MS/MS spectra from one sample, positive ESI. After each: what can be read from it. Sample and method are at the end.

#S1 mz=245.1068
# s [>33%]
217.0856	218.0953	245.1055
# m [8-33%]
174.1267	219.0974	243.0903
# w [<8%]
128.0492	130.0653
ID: Best ion formula, uncertain: C17H13N2+. This spectrum alone may not be enough to confirm it. Elutes at 6.8 min.

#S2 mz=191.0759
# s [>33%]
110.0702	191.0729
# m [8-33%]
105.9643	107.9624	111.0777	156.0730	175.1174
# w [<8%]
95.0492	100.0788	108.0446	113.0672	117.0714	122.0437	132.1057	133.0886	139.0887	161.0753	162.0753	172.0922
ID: No annotation. Elutes at 0.9 min.

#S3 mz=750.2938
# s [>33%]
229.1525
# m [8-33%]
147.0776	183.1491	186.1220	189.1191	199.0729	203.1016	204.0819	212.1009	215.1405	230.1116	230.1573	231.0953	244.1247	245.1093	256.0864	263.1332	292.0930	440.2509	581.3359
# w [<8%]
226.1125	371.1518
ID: Unassigned. Elutes at 13.1 min.

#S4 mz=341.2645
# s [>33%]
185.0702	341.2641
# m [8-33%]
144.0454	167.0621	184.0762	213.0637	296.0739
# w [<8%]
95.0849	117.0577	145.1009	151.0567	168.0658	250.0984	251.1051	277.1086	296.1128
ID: Fragments with one fitting formula: 95.0849 C7H11+. Elutes at 9.4 min.

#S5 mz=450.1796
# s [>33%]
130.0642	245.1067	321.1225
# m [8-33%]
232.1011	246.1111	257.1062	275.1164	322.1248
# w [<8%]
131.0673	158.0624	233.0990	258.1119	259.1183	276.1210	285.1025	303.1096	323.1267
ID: Fragments with one fitting formula: 130.0642 C9H8N+. Often a marker: 130.0642 (indole methylene); isomers are possible. Elutes at 8.3 min.

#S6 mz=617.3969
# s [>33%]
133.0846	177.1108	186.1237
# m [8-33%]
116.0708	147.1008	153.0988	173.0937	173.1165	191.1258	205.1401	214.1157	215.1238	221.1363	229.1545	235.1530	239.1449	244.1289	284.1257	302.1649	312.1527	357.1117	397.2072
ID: Fragments with one fitting formula: 116.0708 C5H10NO2+. Elutes at 6.7 min.

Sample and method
Species: Cutibacterium acnes
Instrument: maXis
Sample: treatment: monoculture; medium: BHI liquid medium; setting: anaerobic culture; method: C18 reversed phase, ESI positive, maXis Q-TOF; strain: KPA171202; material: culture supernatant XAD16 extract
Study: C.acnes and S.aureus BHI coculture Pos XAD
